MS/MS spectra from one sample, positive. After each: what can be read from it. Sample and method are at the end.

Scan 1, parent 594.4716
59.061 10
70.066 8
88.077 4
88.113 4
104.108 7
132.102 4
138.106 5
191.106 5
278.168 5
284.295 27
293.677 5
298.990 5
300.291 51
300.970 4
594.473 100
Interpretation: Low-mass fragments fit 104.108 C5H14NO+, 88.113 C5H14N+, 88.077 C4H10NO+, 70.066 C4H8N+, 59.061 C2H7N2+. Often a marker: 70.066 (proline immonium); isomers are possible. RT 297 s.

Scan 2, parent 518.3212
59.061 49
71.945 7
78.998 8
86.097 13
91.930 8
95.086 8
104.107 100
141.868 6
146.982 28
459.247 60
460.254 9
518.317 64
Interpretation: Neutral losses: C3H9N to 459.247. Low-mass fragments fit 104.107 C5H14NO+, 95.086 C7H11+, 86.097 C5H12N+, 59.061 C2H7N2+. Often a marker: 104.107 (choline); isomers are possible. RT 297 s.

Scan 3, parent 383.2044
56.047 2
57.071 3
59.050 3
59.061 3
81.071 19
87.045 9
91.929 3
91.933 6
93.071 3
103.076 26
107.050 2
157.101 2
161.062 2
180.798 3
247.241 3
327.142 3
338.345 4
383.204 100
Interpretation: Likely Tributyl citrate, CCCCOC(=O)CC(O)(CC(=O)OCCCC)C(=O)OCCCC (C18H32O7, [M+Na]+). Class: Carboxylic acids and derivatives. Another ion of the same compound would help confirm this. Confidence 0.74. RT 298 s.
Peak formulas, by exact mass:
m/z 57.071 C4H9+ (*CCCC)
m/z 59.050 C3H7O+
m/z 81.071 C6H9+
m/z 87.045 C4H7O2+
m/z 93.071 C7H9+
m/z 103.076 C5H11O2+ (*C(=O)OCCCC)
m/z 107.050 C7H7O+
m/z 157.101 C12H13+
m/z 161.062 C10H9O2+
m/z 327.142 C14H24NaO7+ loss of C4H8
m/z 383.204 C18H32NaO7+ (precursor)

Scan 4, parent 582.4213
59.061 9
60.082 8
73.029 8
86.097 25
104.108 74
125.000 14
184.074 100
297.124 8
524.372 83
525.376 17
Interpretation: Low-mass fragments fit 104.108 C5H14NO+, 86.097 C5H12N+, 73.029 C3H5O2+, 60.082 C3H10N+, 59.061 C2H7N2+. Often a marker: 104.108 (choline); isomers are possible. RT 299 s.

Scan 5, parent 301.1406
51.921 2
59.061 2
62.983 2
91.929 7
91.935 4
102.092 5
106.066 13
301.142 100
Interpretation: Low-mass fragments fit 106.066 C7H8N+, 59.061 C2H7N2+. RT 300 s.

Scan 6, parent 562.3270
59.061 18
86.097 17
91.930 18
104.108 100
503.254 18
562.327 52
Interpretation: A weak lead: LPC 18:0, C26H54NO7P, [M+K]+. Confidence 0.55. RT 301 s.
Peak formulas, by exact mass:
m/z 86.097 C5H12N+
m/z 104.108 C5H14NO+
m/z 503.254 C23H45KO7P+ loss of C3H9N
m/z 562.327 C26H54KNO7P+ (precursor)

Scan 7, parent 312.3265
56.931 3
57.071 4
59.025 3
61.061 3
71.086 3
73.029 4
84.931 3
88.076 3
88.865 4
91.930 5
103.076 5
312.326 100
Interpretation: Tentative composition C20H42NO+. RT 301 s.

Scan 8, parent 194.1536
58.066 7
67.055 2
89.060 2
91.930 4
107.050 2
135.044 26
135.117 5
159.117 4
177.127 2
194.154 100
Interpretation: C12H20NO+; most likely C12H19NO as [M+H]+. No structure assigned. RT 306 s.

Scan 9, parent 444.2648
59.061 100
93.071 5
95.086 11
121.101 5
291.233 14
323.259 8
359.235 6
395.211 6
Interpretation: Formula candidates: C28H34N3O2+ 0.26. Low-mass fragments fit 95.086 C7H11+, 59.061 C2H7N2+. RT 307 s.

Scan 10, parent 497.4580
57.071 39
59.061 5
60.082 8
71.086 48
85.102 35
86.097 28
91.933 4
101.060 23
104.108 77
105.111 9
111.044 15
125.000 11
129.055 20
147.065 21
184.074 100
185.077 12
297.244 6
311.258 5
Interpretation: Low-mass fragments fit 104.108 C5H14NO+, 86.097 C5H12N+, 85.102 C6H13+, 71.086 C5H11+, 60.082 C3H10N+, 57.071 C4H9+. Often a marker: 104.108 (choline); isomers are possible. RT 308 s.

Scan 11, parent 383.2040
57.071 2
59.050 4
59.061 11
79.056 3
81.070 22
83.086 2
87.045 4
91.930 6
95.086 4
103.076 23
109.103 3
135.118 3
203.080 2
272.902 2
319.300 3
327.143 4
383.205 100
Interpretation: Likely Tributyl citrate, CCCCOC(=O)CC(O)(CC(=O)OCCCC)C(=O)OCCCC (C18H32O7, [M+Na]+). Class: Carboxylic acids and derivatives. Another ion of the same compound would help confirm this. Confidence 0.74. RT 308 s.
Peak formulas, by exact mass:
m/z 57.071 C4H9+ (*CCCC)
m/z 59.050 C3H7O+
m/z 79.056 C6H7+
m/z 81.070 C6H9+
m/z 83.086 C6H11+
m/z 87.045 C4H7O2+
m/z 95.086 C7H11+
m/z 103.076 C5H11O2+ (*C(=O)OCCCC)
m/z 109.103 C8H13+
m/z 135.118 C10H15+
m/z 327.143 C14H24NaO7+ loss of C4H8
m/z 383.205 C18H32NaO7+ (precursor)

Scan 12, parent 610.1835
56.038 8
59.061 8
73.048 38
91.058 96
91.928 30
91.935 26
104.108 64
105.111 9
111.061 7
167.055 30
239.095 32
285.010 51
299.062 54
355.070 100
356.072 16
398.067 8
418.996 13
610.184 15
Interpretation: Reads as siloxane background ion. Confidence 0.95. RT 308 s.

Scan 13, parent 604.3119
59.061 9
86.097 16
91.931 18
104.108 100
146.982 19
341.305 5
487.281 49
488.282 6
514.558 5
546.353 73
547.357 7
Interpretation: Low-mass fragments fit 104.108 C5H14NO+, 86.097 C5H12N+, 59.061 C2H7N2+. Often a marker: 104.108 (choline), 86.097 (leucine or isoleucine immonium); isomers are possible. RT 309 s.

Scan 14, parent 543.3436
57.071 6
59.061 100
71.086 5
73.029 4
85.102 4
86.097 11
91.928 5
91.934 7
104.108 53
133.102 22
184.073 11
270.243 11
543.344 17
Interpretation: Formula candidates: C31H47N2O6+ 0.18. Low-mass fragments fit 133.102 C10H13+, 104.108 C5H14NO+, 86.097 C5H12N+, 59.061 C2H7N2+, 57.071 C4H9+. Often a marker: 104.108 (choline); isomers are possible. RT 311 s.

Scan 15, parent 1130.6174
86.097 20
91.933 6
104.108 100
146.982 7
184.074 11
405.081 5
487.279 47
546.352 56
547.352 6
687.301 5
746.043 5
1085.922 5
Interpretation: Low-mass fragments fit 104.108 C5H14NO+, 86.097 C5H12N+. Often a marker: 104.108 (choline); isomers are possible. RT 311 s.

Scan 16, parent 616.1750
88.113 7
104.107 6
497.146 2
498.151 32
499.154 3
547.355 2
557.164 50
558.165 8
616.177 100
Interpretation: Low-mass fragments fit 104.107 C5H14NO+, 88.113 C5H14N+. RT 313 s.

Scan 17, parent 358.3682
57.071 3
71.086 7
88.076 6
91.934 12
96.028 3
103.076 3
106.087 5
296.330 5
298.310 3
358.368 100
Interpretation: Composition C22H48NO2+; not identified further. Confidence 0.95. RT 314 s.
Peak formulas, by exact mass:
m/z 57.071 C4H9+
m/z 71.086 C5H11+
m/z 103.076 C5H11O2+
m/z 296.330 C20H42N+ loss of C2H6O2
m/z 298.310 C19H40NO+ loss of C3H8O
m/z 358.368 C22H48NO2+ (precursor)

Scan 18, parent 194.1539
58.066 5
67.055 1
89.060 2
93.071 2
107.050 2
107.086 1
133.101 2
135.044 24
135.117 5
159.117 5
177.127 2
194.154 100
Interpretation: C12H20NO+; most likely C12H19NO as [M+H]+. No structure assigned. RT 317 s.

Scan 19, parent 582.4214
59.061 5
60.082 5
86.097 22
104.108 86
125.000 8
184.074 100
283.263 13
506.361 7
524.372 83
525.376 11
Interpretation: Low-mass fragments fit 104.108 C5H14NO+, 86.097 C5H12N+, 59.061 C2H7N2+. Often a marker: 104.108 (choline); isomers are possible. RT 318 s.

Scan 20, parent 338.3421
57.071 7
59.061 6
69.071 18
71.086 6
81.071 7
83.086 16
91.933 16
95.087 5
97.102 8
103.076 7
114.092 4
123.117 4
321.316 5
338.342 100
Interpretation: A weak lead: FA 22:1 amide, C22H43NO, [M+H]+. Confidence 0.55. RT 319 s.
Peak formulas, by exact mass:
m/z 57.071 C4H9+
m/z 69.071 C5H9+
m/z 71.086 C5H11+
m/z 81.071 C6H9+
m/z 83.086 C6H11+
m/z 95.087 C7H11+
m/z 97.102 C7H13+
m/z 114.092 C6H12NO+
m/z 123.117 C9H15+
m/z 321.316 C22H41O+ loss of NH3
m/z 338.342 C22H44NO+ (precursor)

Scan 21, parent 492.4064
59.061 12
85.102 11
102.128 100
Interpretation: Tentative composition C30H54NO4+. Confidence 0.65. RT 319 s.
Peak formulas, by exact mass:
m/z 85.102 C6H13+
m/z 102.128 C6H16N+

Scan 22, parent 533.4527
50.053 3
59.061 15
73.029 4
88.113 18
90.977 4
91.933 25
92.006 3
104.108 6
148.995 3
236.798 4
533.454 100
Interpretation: Composition C32H62NaO4+; not identified further. Another ion of the same compound would help confirm this. RT 321 s.

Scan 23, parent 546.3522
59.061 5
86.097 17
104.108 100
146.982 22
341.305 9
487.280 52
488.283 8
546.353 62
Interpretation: C26H54NNaO7P+; most likely C26H54NO7P as [M+Na]+. No structure assigned. Class: Glycerophospholipids. Confidence 0.98. RT 324 s.
Peak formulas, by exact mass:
m/z 86.097 C5H12N+
m/z 104.108 C5H14NO+
m/z 146.982 C2H5NaO4P+
m/z 341.305 C21H41O3+
m/z 487.280 C23H45NaO7P+ loss of C3H9N
m/z 546.353 C26H54NNaO7P+ (precursor)

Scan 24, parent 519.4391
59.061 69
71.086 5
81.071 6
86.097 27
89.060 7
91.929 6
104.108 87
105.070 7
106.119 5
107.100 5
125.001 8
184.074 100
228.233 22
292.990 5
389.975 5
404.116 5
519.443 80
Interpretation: Low-mass fragments fit 105.070 C8H9+, 104.108 C5H14NO+, 89.060 C4H9O2+, 86.097 C5H12N+, 81.071 C6H9+, 71.086 C5H11+, 59.061 C2H7N2+. Often a marker: 104.108 (choline); isomers are possible. RT 325 s.

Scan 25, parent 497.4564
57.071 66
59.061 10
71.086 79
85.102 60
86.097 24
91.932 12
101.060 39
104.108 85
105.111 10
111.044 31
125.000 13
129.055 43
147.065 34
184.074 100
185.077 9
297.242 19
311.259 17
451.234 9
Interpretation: Low-mass fragments fit 104.108 C5H14NO+, 86.097 C5H12N+, 85.102 C6H13+, 71.086 C5H11+, 59.061 C2H7N2+, 57.071 C4H9+. Often a marker: 104.108 (choline); isomers are possible. RT 325 s.

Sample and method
Organism or sample type: Homo sapiens
MS platform: Q-Exactive
Preparation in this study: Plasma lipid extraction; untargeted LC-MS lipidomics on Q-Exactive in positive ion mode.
Method: positive mode LC-MS, Q-Exactive
Material: plasma
Clinical group: early-stage lung cancer
Project: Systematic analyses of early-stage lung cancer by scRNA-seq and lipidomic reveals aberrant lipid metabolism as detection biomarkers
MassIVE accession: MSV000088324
